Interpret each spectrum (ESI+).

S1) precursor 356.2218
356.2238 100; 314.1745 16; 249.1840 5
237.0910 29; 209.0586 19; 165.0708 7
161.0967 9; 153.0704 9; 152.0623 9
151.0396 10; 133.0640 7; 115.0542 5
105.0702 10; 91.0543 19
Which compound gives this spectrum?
By mass alone: 153.0704 C12H9+, 115.0542 C9H7+, 105.0702 C8H9+, 91.0543 C7H7+. No confident formula. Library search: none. Observed at 5.5 min.

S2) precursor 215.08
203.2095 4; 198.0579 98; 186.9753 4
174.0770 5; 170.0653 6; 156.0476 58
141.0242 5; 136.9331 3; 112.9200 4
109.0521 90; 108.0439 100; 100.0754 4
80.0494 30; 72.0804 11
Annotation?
Possibly a dimer of the ion at 108.0439. By mass alone: 80.0494 C5H6N+, 72.0804 C4H10N+. No confident formula. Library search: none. Observed at 6.9 min.

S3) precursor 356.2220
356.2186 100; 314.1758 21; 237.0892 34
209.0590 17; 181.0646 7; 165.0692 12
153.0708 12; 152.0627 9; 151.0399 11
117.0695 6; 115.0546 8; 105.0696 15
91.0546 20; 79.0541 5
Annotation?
By mass alone: 117.0695 C9H9+, 115.0546 C9H7+, 105.0696 C8H9+, 91.0546 C7H7+, 79.0541 C6H7+. No confident formula. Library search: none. Observed at 7.0 min.

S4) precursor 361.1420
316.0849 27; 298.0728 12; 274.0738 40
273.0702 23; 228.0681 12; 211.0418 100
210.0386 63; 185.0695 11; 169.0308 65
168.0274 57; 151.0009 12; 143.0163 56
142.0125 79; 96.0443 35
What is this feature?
By mass alone: 96.0443 C5H6NO+. No confident formula. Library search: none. Observed at 7.7 min.

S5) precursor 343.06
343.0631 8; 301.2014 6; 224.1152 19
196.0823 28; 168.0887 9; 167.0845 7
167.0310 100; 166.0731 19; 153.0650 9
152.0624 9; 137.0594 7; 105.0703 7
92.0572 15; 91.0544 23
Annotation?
By mass alone: 105.0703 C8H9+, 91.0544 C7H7+. No confident formula. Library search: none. Observed at 8.2 min.

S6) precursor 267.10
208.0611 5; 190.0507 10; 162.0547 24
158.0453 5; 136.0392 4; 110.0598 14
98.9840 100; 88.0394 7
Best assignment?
By mass alone: 158.0453 C6H8NO4+, 110.0598 C6H8NO+, 88.0394 C3H6NO2+. No confident formula. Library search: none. Observed at 8.2 min.

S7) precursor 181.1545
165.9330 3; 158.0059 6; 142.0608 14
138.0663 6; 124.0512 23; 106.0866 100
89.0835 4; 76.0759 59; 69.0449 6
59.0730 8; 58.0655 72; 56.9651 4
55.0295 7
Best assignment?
By mass alone: 106.0866 C4H12NO2+, 76.0759 C3H10NO+. No confident formula. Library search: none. Observed at 9.7 min.

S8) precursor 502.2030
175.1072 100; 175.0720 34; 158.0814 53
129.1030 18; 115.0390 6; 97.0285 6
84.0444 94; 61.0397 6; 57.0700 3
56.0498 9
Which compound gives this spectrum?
By mass alone: 158.0814 C7H12NO3+, 115.0390 C5H7O3+, 97.0285 C5H5O2+, 84.0444 C4H6NO+, 56.0498 C3H6N+. No confident formula. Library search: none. Observed at 10.2 min.

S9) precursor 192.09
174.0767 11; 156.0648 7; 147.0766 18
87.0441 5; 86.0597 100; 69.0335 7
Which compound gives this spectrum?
By mass alone: 86.0597 C4H8NO+, 69.0335 C4H5O+. No confident formula. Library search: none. Observed at 10.4 min.

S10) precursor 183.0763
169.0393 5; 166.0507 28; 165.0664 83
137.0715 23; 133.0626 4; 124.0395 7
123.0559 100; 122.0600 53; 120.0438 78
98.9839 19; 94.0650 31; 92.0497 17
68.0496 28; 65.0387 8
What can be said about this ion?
By mass alone: 124.0395 C6H6NO2+, 122.0600 C7H8NO+, 94.0650 C6H8N+, 92.0497 C6H6N+, 68.0496 C4H6N+, 65.0387 C5H5+. No confident formula. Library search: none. Observed at 10.8 min.

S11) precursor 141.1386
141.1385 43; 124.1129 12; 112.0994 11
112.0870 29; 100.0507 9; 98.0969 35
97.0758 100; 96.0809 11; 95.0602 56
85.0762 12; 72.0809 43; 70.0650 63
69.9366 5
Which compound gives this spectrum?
By mass alone: 97.0758 C5H9N2+, 96.0809 C6H10N+, 85.0762 C4H9N2+, 72.0809 C4H10N+, 70.0650 C4H8N+. No confident formula. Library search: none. Observed at 10.8 min.

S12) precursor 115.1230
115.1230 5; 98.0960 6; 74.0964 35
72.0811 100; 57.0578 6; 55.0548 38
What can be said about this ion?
By mass alone: 74.0964 C4H12N+, 72.0811 C4H10N+. No confident formula. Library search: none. Observed at 12.7 min.

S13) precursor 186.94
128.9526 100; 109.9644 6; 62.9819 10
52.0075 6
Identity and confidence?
Likely inorganic or metal-containing ion. Observed at 17.6 min.

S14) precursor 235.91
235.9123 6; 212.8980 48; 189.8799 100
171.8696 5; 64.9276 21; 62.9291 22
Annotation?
Likely inorganic or metal-containing ion. Observed at 23.9 min.

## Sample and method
Species: Homo sapiens
Mass spectrometer: Q Exactive
Preparation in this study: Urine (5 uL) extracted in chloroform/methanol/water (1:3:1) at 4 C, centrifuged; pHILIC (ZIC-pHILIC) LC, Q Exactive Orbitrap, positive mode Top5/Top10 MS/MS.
Run details: extract: chloroform/methanol/water (1:3:1); smoking: NonSmoker; method: pHILIC, Q Exactive, positive mode MS/MS; clinical group: resistant hypertension patients; material: urine
Dataset: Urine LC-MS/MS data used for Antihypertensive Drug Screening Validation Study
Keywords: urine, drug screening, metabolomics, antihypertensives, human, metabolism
